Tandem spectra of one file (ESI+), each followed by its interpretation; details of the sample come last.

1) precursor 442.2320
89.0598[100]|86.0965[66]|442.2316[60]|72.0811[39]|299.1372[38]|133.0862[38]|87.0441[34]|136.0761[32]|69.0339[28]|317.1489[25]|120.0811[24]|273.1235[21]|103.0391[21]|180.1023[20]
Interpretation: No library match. Formula: undetermined. By mass alone: 136.0761 C8H10NO+, 133.0862 C6H13O3+, 120.0811 C8H10N+, 103.0391 C4H7O3+, 89.0598 C4H9O2+, 87.0441 C4H7O2+, 86.0965 C5H12N+, 72.0811 C4H10N+, 69.0339 C4H5O+. Commonly read as 136.0761 (tyrosine immonium), 133.0862 (polyethylene glycol unit), 120.0811 (phenylalanine immonium), though other structures fit. It comes off at 3.0 min.

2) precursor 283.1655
164.0706[100] = C9H10NO2+|238.1075[19] = C12H16NO4+ loss of C2H7N|165.0742[11]|84.0809[10] = C5H10N+|82.0653[7] = C5H8N+|220.0969[6] = C12H14NO3+ loss of C2H9NO
Interpretation: Tentative composition C14H23N2O4+. It comes off at 2.8 min.

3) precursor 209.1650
209.1651[100] = precursor|72.0811[35] = C4H10N+|163.0390[34]|150.1279[33] = C10H16N+ loss of C2H5NO|192.1752[19]|167.1545[17] = C10H19N2+ loss of C2H2O|138.1281[15] = C9H16N+ loss of C3H5NO|86.0965[13] = C5H12N+|151.1121[12] = C10H15O+ loss of C2H6N2|128.1072[12] = C7H14NO+ loss of C5H7N|121.1014[10] = C9H13+ loss of C3H8N2O|149.0599[8]|107.0857[8] = C8H11+|84.9597[6]
Interpretation: C12H21N2O+; most likely C12H20N2O as [M+H]+. No structure assigned. This scan alone may not settle the call. It comes off at 3.6 min.

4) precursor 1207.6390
202.0843[100]|365.1472[79]|366.1539[34]|325.1525[32]|343.1657[31]|148.0736[30] = C7H11NNaO+|190.0840[30]|344.1723[27] = C17H22N5O3+|313.1521[22]|321.1575[19]|613.2988[16]|146.0579[13] = C7H9NNaO+|345.1805[12]|322.1624[9]
Interpretation: C66H88N8NaO12+; most likely C33H44N4O6 as [2M+Na]+. No structure assigned. Another ion of the same compound would help confirm this. It comes off at 3.4 min.

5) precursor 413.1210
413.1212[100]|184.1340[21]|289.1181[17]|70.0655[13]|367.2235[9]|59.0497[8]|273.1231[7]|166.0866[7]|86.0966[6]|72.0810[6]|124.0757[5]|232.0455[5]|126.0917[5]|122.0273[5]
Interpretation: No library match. Formula: undetermined. By mass alone: 166.0866 C9H12NO2+, 126.0917 C7H12NO+, 124.0757 C7H10NO+, 86.0966 C5H12N+, 72.0810 C4H10N+, 70.0655 C4H8N+, 59.0497 C3H7O+. Commonly read as 86.0966 (leucine or isoleucine immonium), 70.0655 (proline immonium), though other structures fit. It comes off at 3.3 min.

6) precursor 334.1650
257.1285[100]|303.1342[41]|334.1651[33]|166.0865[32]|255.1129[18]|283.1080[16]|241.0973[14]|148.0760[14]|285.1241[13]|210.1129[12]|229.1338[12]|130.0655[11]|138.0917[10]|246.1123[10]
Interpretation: Ion formula C18H24NO5+; adduct and structure open. This scan alone may not settle the call. Much of the strong signal is not assigned to this ion. It comes off at 3.2 min.

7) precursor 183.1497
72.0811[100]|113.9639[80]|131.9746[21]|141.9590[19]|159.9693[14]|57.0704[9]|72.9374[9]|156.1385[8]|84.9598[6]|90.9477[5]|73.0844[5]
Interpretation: C10H19N2O+; most likely C10H18N2O as [M+H]+. No structure assigned. Much of the strong signal is not assigned to this ion. It comes off at 3.2 min.

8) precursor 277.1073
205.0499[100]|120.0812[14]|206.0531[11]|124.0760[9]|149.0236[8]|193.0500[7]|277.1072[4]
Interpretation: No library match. Formula candidates: C15H17O5+ 0.93. If right, neutral C15H16O5, [M+H]+. Under C15H17O5+: assigned ions: 205.0499 C11H9O4+, 193.0500 C10H9O4+, 149.0236 C8H5O3+. It comes off at 3.1 min.

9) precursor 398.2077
398.2075[100] = precursor|272.1282[38] = C16H18NO3+|259.1081[16] = C14H15N2O3+|273.1341[13]|126.0918[12] = C7H12NO+|138.0918[11] = C8H12NO+|381.1805[9] = C22H25N2O4+ loss of NH3|86.0965[9] = C5H12N+|307.1649[7] = C16H23N2O4+ loss of C6H5N|70.0655[7] = C4H8N+|237.1598[6] = C13H21N2O2+|89.0597[6]|261.1235[6] = C14H17N2O3+|289.1548[5] = C16H21N2O3+
Interpretation: Tentative composition C22H28N3O4+. It comes off at 3.0 min.

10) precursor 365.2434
121.0650[100] = C8H9O+|177.0912[86] = C11H13O2+|149.0599[55] = C9H9O2+|284.1646[35] = C18H22NO2+ loss of C2H11NO2|138.0918[28] = C8H12NO+|302.1751[23] = C18H24NO3+ loss of C2H9NO|83.0493[14] = C5H7O+|121.1014[14] = C9H13+|119.0858[13] = C9H11+|221.1174[13] = C13H17O3+|173.1287[9] = C8H17N2O2+|105.0701[9] = C8H9+|195.1021[9] = C11H15O3+|178.0945[9]
Interpretation: C20H33N2O4+; most likely C20H32N2O4 as [M+H]+. No structure assigned. It comes off at 2.9 min.

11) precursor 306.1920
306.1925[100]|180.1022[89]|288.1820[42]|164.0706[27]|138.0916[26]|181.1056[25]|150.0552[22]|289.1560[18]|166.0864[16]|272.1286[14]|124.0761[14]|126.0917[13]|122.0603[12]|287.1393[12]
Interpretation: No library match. Formula candidates: C14H28NO6+ 0.35. Neutral losses: H2O to 288.1820. By mass alone: 126.0917 C7H12NO+. It comes off at 3.1 min.

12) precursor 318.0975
136.0397[100] = C7H6NO2+|123.0443[53] = C7H7O2+|121.0650[48] = C8H9O+|154.0500[39] = C7H8NO3+|283.1078[35]|241.0972[32]|256.0969[18] = C15H14NO3+ loss of CH2O3|301.1546[15]|95.0492[14] = C6H7O+|257.1649[9]|138.0917[8] = C8H12NO+|165.0548[8] = C9H9O3+|137.0431[8]|301.1184[8]
Interpretation: C16H16NO6+; most likely C16H15NO6 as [M+H]+. No structure assigned. This scan alone may not settle the call. It comes off at 2.9 min.
Ranked candidates for C16H15NO6 [M+H]+: O=C(CCc1ccc(O)c(O)c1)Nc1ccc(O)cc1C(=O)O, p=0.14 | none of these, p=0.86

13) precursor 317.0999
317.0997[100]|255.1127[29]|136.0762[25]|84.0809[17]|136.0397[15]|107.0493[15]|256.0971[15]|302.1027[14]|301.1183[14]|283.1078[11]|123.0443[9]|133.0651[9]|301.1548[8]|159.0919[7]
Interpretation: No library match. Formula: undetermined. By mass alone: 159.0919 C10H11N2+, 136.0762 C8H10NO+, 123.0443 C7H7O2+, 107.0493 C7H7O+, 84.0809 C5H10N+. Commonly read as 159.0919 (tryptophan immonium), 136.0762 (tyrosine immonium), 84.0809 (lysine or pipecolate immonium), though other structures fit. It comes off at 3.1 min.

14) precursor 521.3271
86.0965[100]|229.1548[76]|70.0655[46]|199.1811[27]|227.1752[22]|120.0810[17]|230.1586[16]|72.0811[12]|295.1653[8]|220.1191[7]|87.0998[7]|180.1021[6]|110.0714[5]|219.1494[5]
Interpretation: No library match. Formula: undetermined. By mass alone: 120.0810 C8H10N+, 110.0714 C5H8N3+, 86.0965 C5H12N+, 72.0811 C4H10N+, 70.0655 C4H8N+. Commonly read as 120.0810 (phenylalanine immonium), 86.0965 (leucine or isoleucine immonium), 70.0655 (proline immonium), though other structures fit. It comes off at 3.0 min.

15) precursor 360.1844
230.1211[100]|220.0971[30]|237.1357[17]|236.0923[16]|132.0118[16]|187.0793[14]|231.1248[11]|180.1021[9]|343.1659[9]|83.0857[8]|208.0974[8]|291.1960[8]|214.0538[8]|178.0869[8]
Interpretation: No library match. Formula: undetermined. By mass alone: 83.0857 C6H11+. It comes off at 3.4 min.

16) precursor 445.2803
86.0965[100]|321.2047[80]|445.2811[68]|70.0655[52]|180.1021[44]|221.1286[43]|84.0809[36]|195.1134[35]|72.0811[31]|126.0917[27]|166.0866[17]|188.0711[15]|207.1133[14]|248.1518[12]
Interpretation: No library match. Formula: undetermined. By mass alone: 166.0866 C9H12NO2+, 126.0917 C7H12NO+, 86.0965 C5H12N+, 84.0809 C5H10N+, 72.0811 C4H10N+, 70.0655 C4H8N+. Commonly read as 86.0965 (leucine or isoleucine immonium), 84.0809 (lysine or pipecolate immonium), 70.0655 (proline immonium), though other structures fit. It comes off at 2.9 min.

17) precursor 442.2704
206.1180[100] = C12H16NO2+|70.0655[64] = C4H8N+|229.1548[61] = C11H21N2O3+|86.0966[59] = C5H12N+|442.2702[46] = precursor|137.0601[27] = C8H9O2+|120.0811[26] = C8H10N+|72.0811[25] = C4H10N+|149.0598[17] = C9H9O2+|215.1389[16] = C10H19N2O3+|107.0493[15] = C7H7O+|233.1650[12] = C14H21N2O+|196.0975[12] = C10H14NO3+|207.1216[11]
Interpretation: Tentative composition C25H36N3O4+. This scan alone may not settle the call. It comes off at 2.8 min.
Ranked candidates for C25H35N3O4 [M+H]+: NCCCCN(CCCNC(=O)CCc1ccc(O)cc1)C(=O)CCc1ccc(O)cc1 (in silico), p=0.07 | O=C(CCc1ccc(O)cc1)NCCCCNCCCNC(=O)CCc1ccc(O)cc1 (in silico), p=0.04 | none of these, p=0.89

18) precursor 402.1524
402.1522[100] = precursor|86.0965[17] = C5H12N+|72.0811[11] = C4H10N+|280.1420[10]|70.0654[7] = C4H8N+|120.0811[2] = C8H10N+|171.1492[2]|279.1342[2]|188.0706[2] = C11H10NO2+|384.1425[2] = C19H23NNaO6+ loss of H2O|126.0917[2] = C7H12NO+|205.0973[2]|155.0425[2]|84.0810[2] = C5H10N+
Interpretation: Tentative composition C19H25NNaO7+. Another ion of the same compound would help confirm this. It comes off at 2.8 min.

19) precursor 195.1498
195.1498[100] = precursor|114.0916[65] = C6H12NO+ loss of C5H7N|72.0811[31] = C4H10N+|136.1125[30] = C9H14N+ loss of C2H5NO|89.0598[28]|108.0810[28] = C7H10N+ loss of C4H9NO|137.0965[16] = C9H13O+ loss of C2H6N2|135.1172[15] = C10H15+ loss of CH4N2O|126.9723[14]|95.0858[14] = C7H11+|82.0652[12] = C5H8N+|149.9619[12]|131.9512[12]|153.1389[11] = C9H17N2+ loss of C2H2O
Interpretation: Tentative composition C11H19N2O+. Another ion of the same compound would help confirm this. It comes off at 3.2 min.

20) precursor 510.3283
277.2163[100] = C18H29O2+|189.1125[32] = C9H17O4+|295.2270[29]|125.0964[22] = C8H13O+|278.2194[20]|161.1326[19] = C12H17+|85.0285[18] = C4H5O2+|171.1017[18] = C9H15O3+|195.1386[18] = C12H19O2+|81.0701[17] = C6H9+|151.1121[16] = C10H15O+|99.0806[15] = C6H11O+|173.1177[15] = C9H17O3+|71.0858[15] = C5H11+
Interpretation: C24H48NO10+; most likely C24H44O10 as [M+NH4]+. No structure assigned. It comes off at 3.6 min.

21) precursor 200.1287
126.0917[100] = C7H12NO+ loss of C3H6O2|200.1286[53] = precursor|128.9510[40]|83.0857[36] = C6H11+|131.9746[31]|86.0966[29] = C5H12N+|128.1437[18] = C8H18N+ loss of C2O3|95.0856[18] = C7H11+|159.9692[15]|55.0547[14] = C4H7+|74.0967[14] = C4H12N+|146.9617[13]|123.0807[13] = C8H11O+ loss of C2H7NO2|158.9614[11]
Interpretation: Tentative composition C10H18NO3+. This scan alone may not settle the call. It comes off at 3.1 min.

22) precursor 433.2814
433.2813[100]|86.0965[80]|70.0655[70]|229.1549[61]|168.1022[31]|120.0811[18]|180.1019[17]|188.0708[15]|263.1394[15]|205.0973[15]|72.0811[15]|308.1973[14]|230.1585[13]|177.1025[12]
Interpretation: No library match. Formula candidates: C23H37N4O4+ 0.52. If right, neutral C23H36N4O4, [M+H]+. Under C23H37N4O4+: fragment formulas: 308.1973 C16H26N3O3+, 263.1394 C14H19N2O3+, 229.1549 C11H21N2O3+, 205.0973 C11H13N2O2+, 188.0708 C11H10NO2+, 180.1019 C10H14NO2+, 177.1025 C10H13N2O+, 168.1022 C9H14NO2+, 120.0811 C8H10N+, 86.0965 C5H12N+, 72.0811 C4H10N+, 70.0655 C4H8N+. It comes off at 2.9 min.

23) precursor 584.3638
277.2162[100] = C18H29O2+|93.0547[78] = C3H9O3+|123.1170[73] = C9H15+|145.0499[59] = C6H9O4+|81.0701[57] = C6H9+|195.1386[56] = C12H19O2+|85.0285[50] = C4H5O2+|295.2268[41] = C18H31O3+|97.0285[40] = C5H5O2+|127.0393[39] = C6H7O3+|91.0390[35] = C3H7O3+|189.1126[34] = C9H17O4+|57.0340[33] = C3H5O+|161.1325[31] = C12H17+
Interpretation: C27H54NO12+; most likely C27H50O12 as [M+NH4]+. No structure assigned. It comes off at 3.5 min.

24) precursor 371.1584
325.1162[100] = C16H18N2NaO4+ loss of C2H6O|281.1262[34] = C15H18N2NaO2+ loss of C3H6O3|326.1194[20]|371.1599[18] = precursor|355.2642[17]|86.0965[13] = C5H12N+|107.0858[11] = C8H11+|353.2480[10]|98.0966[9] = C6H12N+|91.8876[9]|147.1169[9] = C11H15+|126.0917[9] = C7H12NO+|211.1807[8]|133.1015[8] = C10H13+
Interpretation: Tentative composition C18H24N2NaO5+. Another ion of the same compound would help confirm this. It comes off at 3.5 min.

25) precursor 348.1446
249.0911[100] = C17H13O2+ loss of CH9NO4|142.0866[66] = C7H12NO2+|219.1163[49] = C17H15+|331.1688[24]|166.0501[20] = C8H8NO3+|295.0967[17] = C18H15O4+ loss of 2 H2O + NH3|250.0946[17]|123.0443[14] = C7H7O2+|149.0745[13]|225.0913[9] = C15H13O2+|224.1281[8] = C12H18NO3+|133.0651[7] = C9H9O+|285.1117[7] = C17H17O4+ loss of CH5NO2|132.0479[7]
Interpretation: Tentative composition C18H22NO6+. It comes off at 3.1 min.

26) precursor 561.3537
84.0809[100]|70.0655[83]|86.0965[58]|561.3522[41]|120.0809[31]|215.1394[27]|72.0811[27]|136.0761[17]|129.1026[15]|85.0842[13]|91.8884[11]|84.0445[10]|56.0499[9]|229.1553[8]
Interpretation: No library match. Formula candidates: C31H49N2O7+ 0.68. Under C31H49N2O7+: assigned ions: 229.1553 C11H21N2O3+, 215.1394 C10H19N2O3+, 136.0761 C8H10NO+, 129.1026 C6H13N2O+, 120.0809 C8H10N+, 86.0965 C5H12N+, 84.0809 C5H10N+, 84.0445 C4H6NO+, 72.0811 C4H10N+, 70.0655 C4H8N+, 56.0499 C3H6N+. It comes off at 2.8 min.

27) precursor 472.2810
206.1179[100] = C12H16NO2+|472.2806[28] = precursor|86.0965[24] = C5H12N+|72.0811[19] = C4H10N+|107.0493[16] = C7H7O+|207.1213[14]|250.1440[10] = C14H20NO3+|137.0600[9] = C8H9O2+|70.0655[8] = C4H8N+|455.2540[7] = C26H35N2O5+ loss of NH3|114.1028[7] = C5H12N3+|84.0809[6] = C5H10N+|149.0600[6] = C9H9O2+|167.0706[5] = C9H11O3+
Interpretation: C26H38N3O5+; most likely C26H37N3O5 as [M+H]+. No structure assigned. It comes off at 2.7 min.
Ranked candidates for C26H37N3O5 [M+H]+: COc1cc(CCC(=O)NCCCCNCCCNC(=O)CCc2ccc(O)cc2)ccc1O (in silico), p=0.18 | none of these, p=0.82

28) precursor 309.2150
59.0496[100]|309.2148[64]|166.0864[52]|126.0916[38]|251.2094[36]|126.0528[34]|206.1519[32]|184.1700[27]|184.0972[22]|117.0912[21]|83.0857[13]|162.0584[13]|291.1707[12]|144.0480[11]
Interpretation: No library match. Formula: undetermined. By mass alone: 126.0916 C7H12NO+, 117.0912 C6H13O2+, 83.0857 C6H11+, 59.0496 C3H7O+. It comes off at 3.1 min.

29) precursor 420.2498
420.2494[100] = precursor|168.1021[24] = C9H14NO2+|277.1548[20] = C15H21N2O3+|295.1653[19] = C15H23N2O4+|259.1442[9] = C15H19N2O2+|108.0809[8] = C7H10N+|194.1056[6] = C10H14N2O2+•|150.0916[4] = C9H12NO+|89.0598[4]|278.1582[4]|126.0916[4] = C7H12NO+|296.1691[3]|83.0857[3] = C6H11+|55.0547[3] = C4H7+
Interpretation: Tentative composition C22H34N3O5+. This scan alone may not settle the call. It comes off at 3.0 min.
